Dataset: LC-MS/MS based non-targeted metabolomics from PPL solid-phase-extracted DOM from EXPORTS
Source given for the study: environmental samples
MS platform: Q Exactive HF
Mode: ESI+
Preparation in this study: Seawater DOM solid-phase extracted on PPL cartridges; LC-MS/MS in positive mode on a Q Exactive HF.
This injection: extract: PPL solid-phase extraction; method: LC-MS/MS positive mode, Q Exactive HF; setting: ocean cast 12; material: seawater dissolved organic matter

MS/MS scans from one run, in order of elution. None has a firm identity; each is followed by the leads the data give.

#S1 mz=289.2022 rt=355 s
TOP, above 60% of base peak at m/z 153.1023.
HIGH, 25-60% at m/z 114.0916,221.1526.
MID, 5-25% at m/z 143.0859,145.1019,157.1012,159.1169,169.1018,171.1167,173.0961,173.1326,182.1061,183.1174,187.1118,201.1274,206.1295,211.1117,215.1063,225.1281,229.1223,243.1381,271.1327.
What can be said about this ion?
Small ions: 153.1023 C8H13N2O+, 114.0916 C6H12NO+. Candidate ion formulas, none certain: C16H25N4O+ (score 0.41, explains 80%).

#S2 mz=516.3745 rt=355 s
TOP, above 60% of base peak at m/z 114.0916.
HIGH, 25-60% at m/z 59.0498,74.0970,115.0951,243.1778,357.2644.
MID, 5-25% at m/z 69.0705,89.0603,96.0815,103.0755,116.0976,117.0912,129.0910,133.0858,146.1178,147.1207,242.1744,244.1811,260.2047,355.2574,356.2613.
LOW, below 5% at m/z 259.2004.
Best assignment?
Small ions: 146.1178 C7H16NO2+, 129.0910 C7H13O2+, 117.0912 C6H13O2+, 114.0916 C6H12NO+, 103.0755 C5H11O2+, 96.0815 C6H10N+, 89.0603 C4H9O2+, 74.0970 C4H12N+, 69.0705 C5H9+, 59.0498 C3H7O+.

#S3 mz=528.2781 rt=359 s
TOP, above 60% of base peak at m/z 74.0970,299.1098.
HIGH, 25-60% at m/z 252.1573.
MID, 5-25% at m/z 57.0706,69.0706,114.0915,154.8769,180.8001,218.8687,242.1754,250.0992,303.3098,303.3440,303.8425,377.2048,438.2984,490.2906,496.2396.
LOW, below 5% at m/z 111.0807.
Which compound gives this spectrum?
Small ions: 114.0915 C6H12NO+, 74.0970 C4H12N+, 69.0706 C5H9+.

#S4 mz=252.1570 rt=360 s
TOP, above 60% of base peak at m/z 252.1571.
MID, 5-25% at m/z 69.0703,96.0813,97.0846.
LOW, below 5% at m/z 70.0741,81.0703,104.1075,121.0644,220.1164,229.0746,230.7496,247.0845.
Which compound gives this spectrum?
The ion is C12H23NNaO3+. Another ion of the same compound would help confirm this.

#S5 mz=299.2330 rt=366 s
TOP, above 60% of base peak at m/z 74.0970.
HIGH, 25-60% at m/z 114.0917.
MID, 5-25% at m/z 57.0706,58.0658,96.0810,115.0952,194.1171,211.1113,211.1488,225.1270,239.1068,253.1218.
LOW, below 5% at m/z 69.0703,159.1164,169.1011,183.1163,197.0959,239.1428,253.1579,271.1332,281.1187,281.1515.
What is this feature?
Candidate ion formulas, none certain: C16H31N2O3+ (score 0.56, explains 47%). The first would be C16H30N2O3 as [M+H]+. Under C16H31N2O3+: main product ions: 114.0917 C6H12NO+, 96.0810 C6H10N+, 74.0970 C4H12N+, 58.0658 C3H8N+, 57.0706 C4H9+.

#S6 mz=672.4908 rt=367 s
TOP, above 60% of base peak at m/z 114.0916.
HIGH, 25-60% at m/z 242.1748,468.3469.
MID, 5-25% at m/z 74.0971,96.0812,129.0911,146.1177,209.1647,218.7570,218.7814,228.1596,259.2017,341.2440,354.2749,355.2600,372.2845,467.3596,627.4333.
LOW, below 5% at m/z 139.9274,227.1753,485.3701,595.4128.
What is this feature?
Losses from the precursor: C2H7N to 627.4333. Small ions: 146.1177 C7H16NO2+, 129.0911 C7H13O2+, 114.0916 C6H12NO+, 96.0812 C6H10N+, 74.0971 C4H12N+.

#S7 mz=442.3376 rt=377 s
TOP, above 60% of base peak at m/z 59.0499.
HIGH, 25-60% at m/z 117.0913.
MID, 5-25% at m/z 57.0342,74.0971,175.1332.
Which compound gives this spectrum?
Likely PPG (7), CC(O)COC(C)COC(C)COC(C)COC(C)COC(C)COC(C)CO (C21H44O8, [M+NH4]+). Confidence 0.84.
Ranked candidates for C21H44O8 [M+NH4]+: PPG (7), CC(O)COC(C)COC(C)COC(C)COC(C)COC(C)COC(C)CO 84% | CC(O)COCC(C)OCC(C)OCC(C)OCC(C)OCC(C)OCC(C)O 3% | not listed 13%
Annotated peaks: 57.0342 = C3H5O+ | 59.0499 = C3H7O+ | 117.0913 = C6H13O2+ | 175.1332 = C9H19O3+

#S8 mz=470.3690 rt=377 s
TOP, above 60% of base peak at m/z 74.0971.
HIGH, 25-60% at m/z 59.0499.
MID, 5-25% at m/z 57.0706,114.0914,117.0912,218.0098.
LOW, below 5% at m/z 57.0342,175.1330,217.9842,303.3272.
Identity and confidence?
Small ions: 117.0912 C6H13O2+, 114.0914 C6H12NO+, 74.0971 C4H12N+, 57.0706 C4H9+.

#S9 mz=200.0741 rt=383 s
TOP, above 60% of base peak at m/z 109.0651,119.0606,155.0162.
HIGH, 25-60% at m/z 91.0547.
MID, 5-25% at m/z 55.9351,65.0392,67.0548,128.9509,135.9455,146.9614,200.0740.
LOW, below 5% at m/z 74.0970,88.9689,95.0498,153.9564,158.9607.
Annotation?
The ion is C9H14NO2S+. Confidence 1.00.
Annotated peaks: 65.0392 = C5H5+ | 67.0548 = C5H7+ | 91.0547 = C7H7+ | 109.0651 = C7H9O+ (C2H5NOS lost) | 155.0162 = C7H7O2S+ (C2H7N lost) | 200.0740 = precursor

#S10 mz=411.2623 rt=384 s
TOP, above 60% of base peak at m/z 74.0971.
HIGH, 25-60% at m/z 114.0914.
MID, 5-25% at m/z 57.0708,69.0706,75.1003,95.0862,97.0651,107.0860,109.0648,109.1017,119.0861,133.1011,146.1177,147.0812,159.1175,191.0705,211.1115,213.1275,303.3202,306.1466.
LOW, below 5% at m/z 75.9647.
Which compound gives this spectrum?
Small ions: 159.1175 C12H15+, 146.1177 C7H16NO2+, 119.0861 C9H11+, 114.0914 C6H12NO+, 109.1017 C8H13+, 109.0648 C7H9O+, 107.0860 C8H11+, 97.0651 C6H9O+, 95.0862 C7H11+, 74.0971 C4H12N+.

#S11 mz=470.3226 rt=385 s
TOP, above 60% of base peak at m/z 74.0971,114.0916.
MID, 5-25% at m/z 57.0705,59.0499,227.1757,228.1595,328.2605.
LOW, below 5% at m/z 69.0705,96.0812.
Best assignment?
Ion formula probably C24H44N3O6+. Confidence 0.55.
Annotated peaks: 57.0705 = C4H9+ | 59.0499 = C3H7O+ | 74.0971 = C4H12N+ | 114.0916 = C6H12NO+ | 227.1757 = C12H23N2O2+ | 228.1595 = C12H22NO3+ | 328.2605 = C17H34N3O3+

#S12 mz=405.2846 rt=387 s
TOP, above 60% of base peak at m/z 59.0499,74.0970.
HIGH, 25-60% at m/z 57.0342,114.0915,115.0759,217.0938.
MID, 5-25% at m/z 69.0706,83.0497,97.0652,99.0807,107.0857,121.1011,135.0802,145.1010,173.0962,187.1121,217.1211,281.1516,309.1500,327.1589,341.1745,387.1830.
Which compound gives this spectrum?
Ion formula probably C21H41O7+. Confidence 0.59.
Annotated peaks: 57.0342 = C3H5O+ | 59.0499 = C3H7O+ | 69.0706 = C5H9+ | 83.0497 = C5H7O+ | 97.0652 = C6H9O+ | 99.0807 = C6H11O+ | 107.0857 = C8H11+ | 115.0759 = C6H11O2+ | 121.1011 = C9H13+ | 135.0802 = C9H11O+ | 145.1010 = C11H13+ | 173.0962 = C12H13O+ | 187.1121 = C13H15O+

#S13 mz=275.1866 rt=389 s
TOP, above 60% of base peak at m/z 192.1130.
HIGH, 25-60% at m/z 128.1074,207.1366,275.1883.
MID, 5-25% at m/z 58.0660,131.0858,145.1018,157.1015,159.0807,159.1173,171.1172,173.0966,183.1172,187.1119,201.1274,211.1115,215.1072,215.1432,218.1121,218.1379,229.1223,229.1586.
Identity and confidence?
Small ions: 128.1074 C7H14NO+.

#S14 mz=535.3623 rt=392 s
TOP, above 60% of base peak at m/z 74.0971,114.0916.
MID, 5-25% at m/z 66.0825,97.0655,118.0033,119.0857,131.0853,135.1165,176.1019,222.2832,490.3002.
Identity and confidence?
Ion formula probably C27H52KN4O4+. Another ion of the same compound would help confirm this. Confidence 0.53.
Annotated peaks: 74.0971 = C4H12N+ | 97.0655 = C6H9O+ | 114.0916 = C6H12NO+ | 119.0857 = C9H11+ | 131.0853 = C10H11+ | 135.1165 = C10H15+

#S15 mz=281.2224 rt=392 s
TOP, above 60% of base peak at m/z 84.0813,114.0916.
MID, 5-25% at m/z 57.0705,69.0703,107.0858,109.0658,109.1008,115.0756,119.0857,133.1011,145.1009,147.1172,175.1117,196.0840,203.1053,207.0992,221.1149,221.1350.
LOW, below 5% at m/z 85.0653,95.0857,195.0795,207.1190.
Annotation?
Ion formula probably C16H29N2O2+. Confidence 0.77.
Annotated peaks: 57.0705 = C4H9+ | 69.0703 = C5H9+ | 84.0813 = C5H10N+ | 85.0653 = C5H9O+ | 95.0857 = C7H11+ | 107.0858 = C8H11+ | 109.0658 = C7H9O+ | 109.1008 = C8H13+ | 114.0916 = C6H12NO+ | 115.0756 = C6H11O2+ | 119.0857 = C9H11+ | 133.1011 = C10H13+ | 145.1009 = C11H13+ | 147.1172 = C11H15+
